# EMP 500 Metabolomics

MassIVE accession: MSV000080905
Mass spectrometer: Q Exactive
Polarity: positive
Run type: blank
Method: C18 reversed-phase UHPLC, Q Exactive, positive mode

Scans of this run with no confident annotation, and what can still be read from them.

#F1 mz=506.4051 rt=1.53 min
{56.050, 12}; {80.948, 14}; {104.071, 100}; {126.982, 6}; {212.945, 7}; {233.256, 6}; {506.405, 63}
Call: By mass alone: 104.071 C4H10NO2+, 56.050 C3H6N+. Candidate ion formulas, none certain: C27H56NO7+ (54% of fragment height). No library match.

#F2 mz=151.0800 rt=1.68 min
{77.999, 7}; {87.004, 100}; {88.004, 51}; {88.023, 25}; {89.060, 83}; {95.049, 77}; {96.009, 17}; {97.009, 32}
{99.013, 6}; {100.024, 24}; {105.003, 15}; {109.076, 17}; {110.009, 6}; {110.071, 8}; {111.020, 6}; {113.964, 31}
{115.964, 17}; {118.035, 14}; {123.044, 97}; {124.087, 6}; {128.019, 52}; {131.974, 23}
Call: By mass alone: 89.060 C4H9O2+. Formula: undetermined. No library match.

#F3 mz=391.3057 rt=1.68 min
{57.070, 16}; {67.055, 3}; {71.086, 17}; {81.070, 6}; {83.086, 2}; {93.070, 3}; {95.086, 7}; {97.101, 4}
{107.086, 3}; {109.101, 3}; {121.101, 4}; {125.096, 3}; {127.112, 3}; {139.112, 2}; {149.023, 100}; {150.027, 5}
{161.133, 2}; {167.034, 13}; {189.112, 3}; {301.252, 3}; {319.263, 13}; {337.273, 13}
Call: Neutral losses: 3 H2O to 337.273. Fragment formulas: 71.086 C5H11+, 57.070 C4H9+. C21H43O6+; most likely C21H42O6 as [M+H]+. No structure assigned.

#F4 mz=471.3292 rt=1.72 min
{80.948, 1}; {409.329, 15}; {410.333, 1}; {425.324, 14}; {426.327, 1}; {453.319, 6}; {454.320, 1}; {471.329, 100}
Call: Neutral losses: H2O to 453.319, CH2O2 to 425.324. Fragments: 425.324 C23H46NaO5+, 409.329 C23H46NaO4+. Best ion formula, uncertain: C24H48NaO7+. (p = 0.56)

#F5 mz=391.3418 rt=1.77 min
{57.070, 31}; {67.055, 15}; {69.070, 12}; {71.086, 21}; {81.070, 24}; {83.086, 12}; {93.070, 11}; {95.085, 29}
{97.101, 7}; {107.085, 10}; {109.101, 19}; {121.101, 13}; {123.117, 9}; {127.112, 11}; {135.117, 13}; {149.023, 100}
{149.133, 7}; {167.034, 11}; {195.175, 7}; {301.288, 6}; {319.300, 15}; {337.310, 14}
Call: Neutral losses: 3 H2O to 337.310. By mass alone: 109.101 C8H13+, 95.085 C7H11+, 81.070 C6H9+, 71.086 C5H11+, 57.070 C4H9+. Formula: undetermined. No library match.

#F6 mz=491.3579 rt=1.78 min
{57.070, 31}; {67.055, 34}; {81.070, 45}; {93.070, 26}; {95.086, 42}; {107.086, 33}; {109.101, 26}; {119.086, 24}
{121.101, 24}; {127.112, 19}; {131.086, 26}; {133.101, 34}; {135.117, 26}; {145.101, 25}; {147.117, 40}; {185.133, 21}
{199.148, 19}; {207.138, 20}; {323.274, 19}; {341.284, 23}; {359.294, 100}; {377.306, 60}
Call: Candidate ion formulas, none certain: C26H51O8+ (96% of fragment height). If right, neutral C26H50O8, [M+H]+. Assuming C26H51O8+: peaks explained: 377.306 C24H41O3+, 359.294 C24H39O2+, 81.070 C6H9+. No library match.

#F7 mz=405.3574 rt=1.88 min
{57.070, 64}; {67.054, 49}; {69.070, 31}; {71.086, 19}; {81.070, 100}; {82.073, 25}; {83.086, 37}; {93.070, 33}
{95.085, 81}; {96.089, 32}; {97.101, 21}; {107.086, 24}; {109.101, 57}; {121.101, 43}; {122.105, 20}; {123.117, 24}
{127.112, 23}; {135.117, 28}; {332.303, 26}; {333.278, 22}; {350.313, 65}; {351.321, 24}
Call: By mass alone: 109.101 C8H13+, 95.085 C7H11+, 81.070 C6H9+, 67.054 C5H7+, 57.070 C4H9+. Formula: undetermined. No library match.

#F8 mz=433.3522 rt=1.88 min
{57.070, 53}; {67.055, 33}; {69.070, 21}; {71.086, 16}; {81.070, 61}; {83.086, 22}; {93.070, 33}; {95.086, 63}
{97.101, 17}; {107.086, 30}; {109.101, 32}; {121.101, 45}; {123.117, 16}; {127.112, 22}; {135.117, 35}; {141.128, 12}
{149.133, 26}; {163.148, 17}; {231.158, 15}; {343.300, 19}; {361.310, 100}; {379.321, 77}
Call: Neutral losses: 3 H2O to 379.321. Assigned ions: 379.321 C24H43O3+, 361.310 C24H41O2+, 95.086 C7H11+. C24H49O6+; most likely C24H48O6 as [M+H]+. No structure assigned. (p = 0.76).
Candidates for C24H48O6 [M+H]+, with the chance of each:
- CCCCCCCC(O)C(O)CCC(O)C(O)CCCCCCCCCCC(=O)O (in silico), p=0.06
- Tetrasclerol F, CCCCCCCCCC(O)C(O)CCC(O)C(O)CCCCCCCCC(=O)O, p=0.04
- none of these, p=0.90

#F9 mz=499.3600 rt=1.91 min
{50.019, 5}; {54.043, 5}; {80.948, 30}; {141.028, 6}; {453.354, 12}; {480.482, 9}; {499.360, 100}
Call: Neutral losses: CH2O2 to 453.354. Best ion formula, uncertain: C26H52NaO7+. This ion alone may not settle the call.

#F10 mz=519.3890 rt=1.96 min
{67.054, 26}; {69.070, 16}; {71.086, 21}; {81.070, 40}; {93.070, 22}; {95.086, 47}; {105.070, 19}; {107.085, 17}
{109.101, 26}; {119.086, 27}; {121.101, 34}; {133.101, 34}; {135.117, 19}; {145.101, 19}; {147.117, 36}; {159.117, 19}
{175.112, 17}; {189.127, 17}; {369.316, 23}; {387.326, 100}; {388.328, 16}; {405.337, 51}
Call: Candidate ion formulas, none certain: C28H55O8+ (100% of fragment height). If right, neutral C28H54O8, [M+H]+. Assuming C28H55O8+: peaks explained: 405.337 C26H45O3+, 387.326 C26H43O2+, 147.117 C11H15+, 121.101 C9H13+, 95.086 C7H11+, 81.070 C6H9+. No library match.

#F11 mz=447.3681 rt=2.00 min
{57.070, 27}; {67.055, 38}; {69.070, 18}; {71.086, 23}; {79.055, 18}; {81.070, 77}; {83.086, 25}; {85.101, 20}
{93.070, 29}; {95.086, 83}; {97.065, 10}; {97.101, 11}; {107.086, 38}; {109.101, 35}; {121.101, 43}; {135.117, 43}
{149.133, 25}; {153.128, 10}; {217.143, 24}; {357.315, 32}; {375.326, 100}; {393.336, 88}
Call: Neutral losses: 3 H2O to 393.336. Candidate ion formulas, none certain: C25H51O6+ (100% of fragment height). If right, neutral C25H50O6, [M+H]+. Assuming C25H51O6+: peaks explained: 393.336 C25H45O3+, 375.326 C25H43O2+, 135.117 C10H15+, 121.101 C9H13+, 95.086 C7H11+, 81.070 C6H9+. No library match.

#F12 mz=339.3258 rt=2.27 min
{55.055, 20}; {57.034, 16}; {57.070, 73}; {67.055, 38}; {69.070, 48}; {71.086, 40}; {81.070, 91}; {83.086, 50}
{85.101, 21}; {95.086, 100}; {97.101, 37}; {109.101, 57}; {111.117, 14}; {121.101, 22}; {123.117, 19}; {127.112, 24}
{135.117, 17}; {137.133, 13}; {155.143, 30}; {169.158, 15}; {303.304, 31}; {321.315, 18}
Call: Neutral losses: H2O to 321.315, 2 H2O to 303.304. Main product ions: 109.101 C8H13+, 95.086 C7H11+, 83.086 C6H11+, 81.070 C6H9+, 69.070 C5H9+, 57.070 C4H9+. Tentatively 8-hydroxydocosanoic acid, CCCCCCCCCCCCCCC(O)CCCCCCC(=O)O or a related isomer (C22H44O3, [M+H-H2O]+). Class: Fatty Acyls. (p = 0.51)

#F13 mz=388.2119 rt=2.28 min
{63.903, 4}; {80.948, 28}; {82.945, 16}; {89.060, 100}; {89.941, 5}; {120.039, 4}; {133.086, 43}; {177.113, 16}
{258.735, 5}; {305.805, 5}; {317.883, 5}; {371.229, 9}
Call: Best ion formula, uncertain: C22H30NO5+. The call may need more than this one scan. (p = 0.67)

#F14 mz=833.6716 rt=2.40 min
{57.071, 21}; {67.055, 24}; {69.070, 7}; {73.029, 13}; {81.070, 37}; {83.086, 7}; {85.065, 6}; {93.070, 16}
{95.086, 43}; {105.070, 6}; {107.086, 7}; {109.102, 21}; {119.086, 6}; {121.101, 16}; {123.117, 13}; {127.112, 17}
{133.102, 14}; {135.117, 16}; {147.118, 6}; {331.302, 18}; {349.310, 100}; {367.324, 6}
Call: By mass alone: 109.102 C8H13+, 95.086 C7H11+, 81.070 C6H9+, 67.055 C5H7+, 57.071 C4H9+. Formula: undetermined. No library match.

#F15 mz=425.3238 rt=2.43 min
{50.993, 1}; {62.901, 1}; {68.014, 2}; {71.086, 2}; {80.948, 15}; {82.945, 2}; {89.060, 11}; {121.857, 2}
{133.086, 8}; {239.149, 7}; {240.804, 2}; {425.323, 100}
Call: Composition C23H46NaO5+; not identified further. This ion alone may not settle the call.
